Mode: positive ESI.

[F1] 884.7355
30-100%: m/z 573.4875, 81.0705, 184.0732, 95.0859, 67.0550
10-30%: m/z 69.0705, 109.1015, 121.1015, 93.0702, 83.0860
Low-mass fragments fit 121.1015 C9H13+, 109.1015 C8H13+, 95.0859 C7H11+, 93.0702 C7H9+, 83.0860 C6H11+, 81.0705 C6H9+, 69.0705 C5H9+, 67.0550 C5H7+. It comes off at 1038 s.

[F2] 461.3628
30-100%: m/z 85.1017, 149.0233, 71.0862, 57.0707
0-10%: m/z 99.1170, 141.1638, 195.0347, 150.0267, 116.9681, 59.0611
Tentatively CC(C)CCCCCCCCOC(=O)c1ccccc1C(=O)OCCCCCCCC(C)C or a related isomer (C29H48O4, [M+H]+). Likely class: Benzene and substituted derivatives. (p = 0.51). It comes off at 1039 s.
Possible structures for C29H48O4 [M+H]+ (probability): CC(C)CCCCCCCCOC(=O)c1ccccc1C(=O)OCCCCCCCC(C)C: 16% | 1-O-decyl 2-O-undecyl benzene-1,2-dicarboxylate, CCCCCCCCCCCOC(=O)c1ccccc1C(=O)OCCCCCCCCCC: 8% | CC(C)CCCCCCCCCCOC(=O)c1ccccc1C(=O)OCCCCCC(C)C: 5% | 1-O-decyl 2-O-(9-methyldecyl) benzene-1,2-dicarboxylate, CCCCCCCCCCOC(=O)c1ccccc1C(=O)OCCCCCCCCC(C)C: 4% | 2-O-(8-methylnonyl) 1-O-undecyl benzene-1,2-dicarboxylate, CCCCCCCCCCCOC(=O)c1ccccc1C(=O)OCCCCCCCC(C)C: 3% | other: 64%
Peaks: 57.0707: C4H9+ | 71.0862: C5H11+ | 85.1017: C6H13+ | 99.1170: C7H15+ | 141.1638: C10H21+ | 149.0233: C8H5O3+

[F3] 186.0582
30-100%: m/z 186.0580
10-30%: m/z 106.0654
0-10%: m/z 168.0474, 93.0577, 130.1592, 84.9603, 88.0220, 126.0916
Ion formula probably C8H12NO2S+. (p = 0.62). It comes off at 1040 s.
Peaks: 88.0220: C3H6NS+ (loss of C5H6O2) | 93.0577: C6H7N+• | 106.0654: C7H8N+ (loss of CH4O2S) | 126.0916: C7H12NO+ (loss of COS) | 168.0474: C8H10NOS+ (loss of H2O) | 186.0580: C8H12NO2S+ precursor

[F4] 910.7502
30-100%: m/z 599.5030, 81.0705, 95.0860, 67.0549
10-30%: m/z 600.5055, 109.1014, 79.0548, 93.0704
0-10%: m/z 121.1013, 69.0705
Composition C57H100NO7+; not identified further. (p = 0.90). It comes off at 1040 s.
Peaks: 67.0549: C5H7+ | 69.0705: C5H9+ | 79.0548: C6H7+ | 81.0705: C6H9+ | 93.0704: C7H9+ | 95.0860: C7H11+ | 109.1014: C8H13+ | 121.1013: C9H13+

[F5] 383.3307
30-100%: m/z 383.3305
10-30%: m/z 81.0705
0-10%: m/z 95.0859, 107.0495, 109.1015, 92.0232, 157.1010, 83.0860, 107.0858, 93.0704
Tentatively 3,5-cholestadien-7-one, CC(C)CCCC(C)C1CCC2C3C(=O)C=C4C=CCCC4(C)C3CCC12C or a related isomer (C27H42O, [M+H]+). Likely class: Steroids and steroid derivatives. (p = 0.51). It comes off at 1041 s.
Possible structures for C27H42O [M+H]+ (probability): 3,5-cholestadien-7-one, CC(C)CCCC(C)C1CCC2C3C(=O)C=C4C=CCCC4(C)C3CCC12C: 41% | CC(C)CCCC(C)C1CCC2C3=CC=C4CC(=O)CCC4(C)C3CCC21C: 20% | CC(C)CCCC(C)C1CCC2C3=CC(=O)C4CC=CCC4(C)C3CCC21C: 6% | other: 33%
Peaks: 81.0705: C6H9+ | 83.0860: C6H11+ | 93.0704: C7H9+ | 95.0859: C7H11+ | 107.0495: C7H7O+ | 107.0858: C8H11+ | 109.1015: C8H13+ | 157.1010: C12H13+ | 383.3305: C27H43O+ precursor

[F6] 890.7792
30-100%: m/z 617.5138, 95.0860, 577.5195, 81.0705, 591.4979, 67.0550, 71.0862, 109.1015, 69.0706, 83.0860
Ion formula probably C55H104NO7+. It comes off at 1041 s.
Peaks: 67.0550: C5H7+ | 69.0706: C5H9+ | 71.0862: C5H11+ | 81.0705: C6H9+ | 83.0860: C6H11+ | 95.0860: C7H11+ | 109.1015: C8H13+ | 577.5195: C37H69O4+ | 617.5138: C39H69O5+

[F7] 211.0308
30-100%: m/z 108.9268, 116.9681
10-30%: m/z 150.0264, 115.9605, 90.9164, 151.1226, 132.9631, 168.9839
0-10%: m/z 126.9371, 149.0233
Reads as inorganic or metal-containing ion. (p = 0.80). It comes off at 1041 s.

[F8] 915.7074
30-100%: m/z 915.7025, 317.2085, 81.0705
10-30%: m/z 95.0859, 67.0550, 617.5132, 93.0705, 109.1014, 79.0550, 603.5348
Ion formula probably C57H96NaO7+. (p = 0.81). It comes off at 1041 s.
Peaks: 67.0550: C5H7+ | 79.0550: C6H7+ | 81.0705: C6H9+ | 93.0705: C7H9+ | 95.0859: C7H11+ | 109.1014: C8H13+ | 617.5132: C37H70NaO5+ | 915.7025: C57H96NaO7+ precursor

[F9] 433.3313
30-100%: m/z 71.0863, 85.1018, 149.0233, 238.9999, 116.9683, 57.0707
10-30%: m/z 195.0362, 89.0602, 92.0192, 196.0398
Tentatively 1-O-decyl 2-O-(7-methyloctyl) benzene-1,2-dicarboxylate, CCCCCCCCCCOC(=O)c1ccccc1C(=O)OCCCCCCC(C)C or a related isomer (C27H44O4, [M+H]+). (p = 0.51). It comes off at 1042 s.
Possible structures for C27H44O4 [M+H]+ (probability): 2-O-decyl 1-O-nonyl benzene-1,2-dicarboxylate, CCCCCCCCCCOC(=O)c1ccccc1C(=O)OCCCCCCCCC: 11% | CC(C)CCCCCCCOC(=O)c1ccccc1C(=O)OCCCCCCC(C)C: 5% | 1-O-decyl 2-O-(7-methyloctyl) benzene-1,2-dicarboxylate, CCCCCCCCCCOC(=O)c1ccccc1C(=O)OCCCCCCC(C)C: 4% | other: 80%
Peaks: 57.0707: C4H9+ | 71.0863: C5H11+ | 85.1018: C6H13+ | 149.0233: C8H5O3+

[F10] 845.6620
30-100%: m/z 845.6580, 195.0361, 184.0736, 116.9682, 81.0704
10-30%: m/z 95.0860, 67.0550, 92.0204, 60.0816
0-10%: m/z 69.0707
Low-mass fragments fit 95.0860 C7H11+, 81.0704 C6H9+, 67.0550 C5H7+. It comes off at 1043 s.

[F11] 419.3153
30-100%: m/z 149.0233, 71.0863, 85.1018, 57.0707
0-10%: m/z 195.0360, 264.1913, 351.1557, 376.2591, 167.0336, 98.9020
Likely formula C26H42O4 ([M+H]+, ion C26H43O4+). Likely class: Benzene and substituted derivatives. (p = 0.98). It comes off at 1043 s.
Possible structures for C26H42O4 [M+H]+ (probability): Diisononyl phthalate, CC(C)CCCCCCOC(=O)c1ccccc1C(=O)OCCCCCCC(C)C: 30% | Bis(3,5,5-trimethylhexyl) phthalate, CC(CCOC(=O)c1ccccc1C(=O)OCCC(C)CC(C)(C)C)CC(C)(C)C: 5% | bis(2,4-dimethylheptyl) benzene-1,2-dicarboxylate, CCCC(C)CC(C)COC(=O)c1ccccc1C(=O)OCC(C)CC(C)CCC: 3% | other: 62%
Peaks: 57.0707: C4H9+ | 71.0863: C5H11+ | 85.1018: C6H13+ | 149.0233: C8H5O3+

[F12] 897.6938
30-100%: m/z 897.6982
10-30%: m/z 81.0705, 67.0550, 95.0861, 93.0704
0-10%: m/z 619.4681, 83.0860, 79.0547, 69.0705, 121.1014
Likely formula C57H94O6 ([M+Na]+, ion C57H94NaO6+). Likely class: Glycerolipids. (p = 0.91). It comes off at 1044 s.
Peaks: 67.0550: C5H7+ | 69.0705: C5H9+ | 79.0547: C6H7+ | 81.0705: C6H9+ | 83.0860: C6H11+ | 93.0704: C7H9+ | 95.0861: C7H11+ | 121.1014: C9H13+ | 897.6982: C57H94NaO6+ precursor

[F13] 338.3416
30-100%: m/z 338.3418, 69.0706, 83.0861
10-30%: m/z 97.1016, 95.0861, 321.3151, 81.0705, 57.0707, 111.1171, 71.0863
Likely formula C22H43NO ([M+H]+, ion C22H44NO+). Likely class: Fatty Acyls. (p = 0.92). It comes off at 1044 s.
Peaks: 57.0707: C4H9+ | 69.0706: C5H9+ | 71.0863: C5H11+ | 81.0705: C6H9+ | 83.0861: C6H11+ | 95.0861: C7H11+ | 97.1016: C7H13+ | 111.1171: C8H15+ | 338.3418: C22H44NO+ precursor

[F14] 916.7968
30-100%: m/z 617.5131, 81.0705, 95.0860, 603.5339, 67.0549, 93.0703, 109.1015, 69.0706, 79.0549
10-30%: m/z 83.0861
Ion formula probably C57H106NO7+. (p = 0.81). It comes off at 1044 s.
Peaks: 67.0549: C5H7+ | 69.0706: C5H9+ | 79.0549: C6H7+ | 81.0705: C6H9+ | 83.0861: C6H11+ | 93.0703: C7H9+ | 95.0860: C7H11+ | 109.1015: C8H13+

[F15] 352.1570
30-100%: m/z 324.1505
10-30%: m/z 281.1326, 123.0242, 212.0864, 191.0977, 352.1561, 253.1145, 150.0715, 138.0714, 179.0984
No confident match or formula. It comes off at 1045 s.

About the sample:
Instrument: Q-Exactive MS
Study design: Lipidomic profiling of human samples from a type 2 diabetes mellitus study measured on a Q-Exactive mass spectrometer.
Run type: pooled QC
Data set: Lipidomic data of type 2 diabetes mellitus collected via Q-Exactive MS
